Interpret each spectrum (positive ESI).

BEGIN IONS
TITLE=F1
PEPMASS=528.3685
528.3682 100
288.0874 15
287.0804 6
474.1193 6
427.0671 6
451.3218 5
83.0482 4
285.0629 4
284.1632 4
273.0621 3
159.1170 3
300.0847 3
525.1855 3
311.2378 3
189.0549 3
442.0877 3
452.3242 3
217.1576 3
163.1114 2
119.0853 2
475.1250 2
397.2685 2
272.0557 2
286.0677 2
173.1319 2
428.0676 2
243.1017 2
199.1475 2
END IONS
Best ion formula, uncertain: C32H50NO5+. This scan alone may not settle the call. Elutes at 6.4 min.

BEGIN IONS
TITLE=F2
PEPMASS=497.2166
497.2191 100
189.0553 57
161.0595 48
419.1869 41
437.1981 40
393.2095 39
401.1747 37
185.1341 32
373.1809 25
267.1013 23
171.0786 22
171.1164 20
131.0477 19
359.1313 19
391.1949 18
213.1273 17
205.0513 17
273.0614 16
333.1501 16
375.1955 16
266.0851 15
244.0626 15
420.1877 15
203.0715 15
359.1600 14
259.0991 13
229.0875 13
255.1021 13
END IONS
Best ion formula, uncertain: C28H33O8+. Elutes at 6.4 min.

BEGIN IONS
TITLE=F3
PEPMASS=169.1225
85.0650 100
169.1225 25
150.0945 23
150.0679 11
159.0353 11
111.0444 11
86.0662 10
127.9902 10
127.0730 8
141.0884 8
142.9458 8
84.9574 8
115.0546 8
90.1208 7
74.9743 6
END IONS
Composition C10H17O2+; not identified further. This scan alone may not settle the call. (p = 0.97). Elutes at 6.4 min.
Peaks: 85.0650 C5H9O+; 111.0444 C6H7O2+; 169.1225 C10H17O2+ precursor

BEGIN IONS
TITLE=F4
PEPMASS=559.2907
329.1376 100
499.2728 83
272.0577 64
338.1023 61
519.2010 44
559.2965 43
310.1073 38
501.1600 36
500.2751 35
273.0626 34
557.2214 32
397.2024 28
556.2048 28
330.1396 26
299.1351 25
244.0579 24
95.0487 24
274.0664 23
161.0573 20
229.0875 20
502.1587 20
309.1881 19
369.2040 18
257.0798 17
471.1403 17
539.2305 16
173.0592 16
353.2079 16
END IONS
Best ion formula, uncertain: C29H44NaO9+. This scan alone may not settle the call. Elutes at 6.4 min.

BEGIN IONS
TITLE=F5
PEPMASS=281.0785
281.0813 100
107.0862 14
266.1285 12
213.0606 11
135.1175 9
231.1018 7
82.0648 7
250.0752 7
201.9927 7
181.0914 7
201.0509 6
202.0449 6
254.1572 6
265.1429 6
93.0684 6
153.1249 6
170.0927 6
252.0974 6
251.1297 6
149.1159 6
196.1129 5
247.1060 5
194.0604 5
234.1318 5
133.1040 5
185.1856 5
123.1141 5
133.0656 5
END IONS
Fragments with one fitting formula: 82.0648 C5H8N+. Formula: undetermined. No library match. Elutes at 6.4 min.

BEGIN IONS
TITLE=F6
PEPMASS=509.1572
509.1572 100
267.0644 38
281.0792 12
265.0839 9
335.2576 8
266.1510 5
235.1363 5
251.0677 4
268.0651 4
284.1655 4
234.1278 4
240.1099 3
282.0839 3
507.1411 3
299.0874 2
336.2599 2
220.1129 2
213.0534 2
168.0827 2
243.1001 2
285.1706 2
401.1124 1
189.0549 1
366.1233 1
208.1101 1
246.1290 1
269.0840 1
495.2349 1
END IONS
Best ion formula, uncertain: C29H26NaO7+. This scan alone may not settle the call. (p = 0.73). Elutes at 6.5 min.
Peaks: 251.0677 C14H12NaO3+; 265.0839 C15H14NaO3+; 267.0644 C16H11O4+; 281.0792 C15H14NaO4+; 509.1572 C29H26NaO7+ precursor

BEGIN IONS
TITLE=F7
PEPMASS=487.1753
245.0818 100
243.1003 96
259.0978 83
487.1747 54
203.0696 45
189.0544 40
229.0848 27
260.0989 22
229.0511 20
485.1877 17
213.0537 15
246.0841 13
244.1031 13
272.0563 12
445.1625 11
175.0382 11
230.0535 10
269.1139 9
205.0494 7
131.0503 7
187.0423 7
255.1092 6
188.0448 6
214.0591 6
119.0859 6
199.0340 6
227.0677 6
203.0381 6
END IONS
Likely formula C29H26O7 ([M+H]+, ion C29H27O7+). Elutes at 6.5 min.

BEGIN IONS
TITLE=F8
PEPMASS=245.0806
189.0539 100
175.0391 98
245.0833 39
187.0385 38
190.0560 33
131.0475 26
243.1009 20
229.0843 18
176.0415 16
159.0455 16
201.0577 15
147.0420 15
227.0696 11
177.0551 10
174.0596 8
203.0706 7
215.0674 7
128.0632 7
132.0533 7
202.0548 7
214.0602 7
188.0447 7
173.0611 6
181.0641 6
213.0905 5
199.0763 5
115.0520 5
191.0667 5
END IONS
Composition C14H13O4+; not identified further. Class: Coumarins and derivatives. This scan alone may not settle the call. (p = 0.98). Elutes at 6.5 min.
Peaks: 175.0391 C10H7O3+; 177.0551 C10H9O3+; 181.0641 C13H9O+; 187.0385 C11H7O3+; 189.0539 C11H9O3+; 203.0706 C12H11O3+; 227.0696 C14H11O3+; 245.0833 C14H13O4+ precursor

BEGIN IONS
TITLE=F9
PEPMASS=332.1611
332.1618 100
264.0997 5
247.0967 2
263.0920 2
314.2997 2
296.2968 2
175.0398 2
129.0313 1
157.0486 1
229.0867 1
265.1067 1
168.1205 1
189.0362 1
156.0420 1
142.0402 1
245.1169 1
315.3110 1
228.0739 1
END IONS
Best ion formula, uncertain: C20H23NNaO2+. This ion alone may not settle the call. (p = 0.71). Elutes at 6.5 min.
Peaks: 129.0313 C7H6NaO+; 156.0420 C8H7NNaO+; 175.0398 C11H6NNa+•; 229.0867 C15H12NNa+•; 245.1169 C16H16NNa+•; 247.0967 C15H14NNaO+•; 263.0920 C15H14NNaO2+•; 264.0997 C15H15NNaO2+; 265.1067 C15H16NNaO2+•; 332.1618 C20H23NNaO2+ precursor

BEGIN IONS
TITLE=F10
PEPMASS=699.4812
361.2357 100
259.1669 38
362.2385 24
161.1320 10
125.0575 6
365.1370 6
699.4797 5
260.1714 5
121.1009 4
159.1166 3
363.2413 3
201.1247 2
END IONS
Best ion formula, uncertain: C40H68NaO8+. (p = 0.85). Elutes at 6.6 min.
Peaks: 125.0575 C5H10NaO2+; 161.1320 C12H17+; 259.1669 C15H24NaO2+; 361.2357 C20H34NaO4+; 699.4797 C40H68NaO8+ precursor

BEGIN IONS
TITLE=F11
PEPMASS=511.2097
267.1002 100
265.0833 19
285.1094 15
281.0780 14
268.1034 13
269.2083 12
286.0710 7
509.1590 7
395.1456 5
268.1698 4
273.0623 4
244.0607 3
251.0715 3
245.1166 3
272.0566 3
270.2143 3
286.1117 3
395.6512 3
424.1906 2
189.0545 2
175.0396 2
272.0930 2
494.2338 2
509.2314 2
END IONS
Composition C30H32NaO6+; not identified further. Elutes at 6.6 min.

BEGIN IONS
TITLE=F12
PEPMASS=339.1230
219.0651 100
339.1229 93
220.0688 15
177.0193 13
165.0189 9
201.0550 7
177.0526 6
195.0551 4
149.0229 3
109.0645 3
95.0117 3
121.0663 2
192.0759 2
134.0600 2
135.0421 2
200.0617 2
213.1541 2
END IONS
Likely formula C20H18O5 ([M+H]+, ion C20H19O5+). This scan alone may not settle the call. (p = 0.77). Elutes at 6.6 min.
Peaks: 165.0189 C8H5O4+; 201.0550 C12H9O3+; 219.0651 C12H11O4+; 339.1229 C20H19O5+ precursor
Possible structures for C20H18O5 [M+H]+ (probability): 0.04 CC1(C)Oc2cc3c(cc2C=C1O)C(=O)CC(c1ccc(O)cc1)O3; 0.03 CC1(C)C=Cc2c(cc(O)c3c2OC(c2ccc(O)cc2)CC3=O)O1; 0.03 CC1(C)C=Cc2c(O)cc(O)c(C(=O)C=Cc3ccc(O)cc3)c2O1; 0.90 not listed

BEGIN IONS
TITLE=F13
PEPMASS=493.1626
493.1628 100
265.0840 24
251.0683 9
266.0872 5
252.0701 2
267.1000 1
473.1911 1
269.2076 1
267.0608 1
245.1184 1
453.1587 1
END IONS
Likely formula C29H26O6 ([M+Na]+, ion C29H26NaO6+). Class: Coumarins and derivatives. (p = 0.82). Elutes at 6.7 min.
Peaks: 251.0683 C14H12NaO3+; 265.0840 C15H14NaO3+; 267.1000 C15H16NaO3+; 493.1628 C29H26NaO6+ precursor

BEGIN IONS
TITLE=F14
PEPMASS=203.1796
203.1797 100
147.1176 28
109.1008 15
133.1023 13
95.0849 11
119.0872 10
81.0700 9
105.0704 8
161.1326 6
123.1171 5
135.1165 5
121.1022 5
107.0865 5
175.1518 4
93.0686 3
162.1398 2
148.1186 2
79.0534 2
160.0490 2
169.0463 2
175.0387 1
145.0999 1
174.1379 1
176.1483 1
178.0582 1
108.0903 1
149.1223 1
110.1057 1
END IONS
Likely formula C15H24O ([M+H-H2O]+, ion C15H23+). This scan alone may not settle the call. (p = 0.78). Elutes at 6.8 min.
Peaks: 79.0534 C6H7+; 81.0700 C6H9+; 95.0849 C7H11+; 105.0704 C8H9+; 109.1008 C8H13+; 123.1171 C9H15+; 135.1165 C10H15+; 147.1176 C11H15+; 161.1326 C12H17+; 203.1797 C15H23+ precursor
Possible structures for C15H24O [M+H-H2O]+ (probability): 0.15 CC1=C2C=C(C(C)C)CCC2(C)C(O)CC1; 0.10 CC(C)C1=CC2=C(CCC2(C)O)C(C)CC1; 0.75 not listed

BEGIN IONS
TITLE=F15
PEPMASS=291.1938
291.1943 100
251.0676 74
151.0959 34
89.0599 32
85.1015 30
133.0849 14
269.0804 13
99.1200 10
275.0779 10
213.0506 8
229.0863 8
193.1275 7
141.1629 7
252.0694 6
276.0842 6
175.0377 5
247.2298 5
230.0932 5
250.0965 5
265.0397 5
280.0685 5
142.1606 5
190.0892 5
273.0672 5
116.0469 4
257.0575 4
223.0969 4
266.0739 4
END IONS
Fragments with one fitting formula: 89.0599 C4H9O2+, 85.1015 C6H13+. Formula: undetermined. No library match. Elutes at 6.8 min.

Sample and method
Organism: Citrus sinensis
Mass spectrometer: maXis 4G
Preparation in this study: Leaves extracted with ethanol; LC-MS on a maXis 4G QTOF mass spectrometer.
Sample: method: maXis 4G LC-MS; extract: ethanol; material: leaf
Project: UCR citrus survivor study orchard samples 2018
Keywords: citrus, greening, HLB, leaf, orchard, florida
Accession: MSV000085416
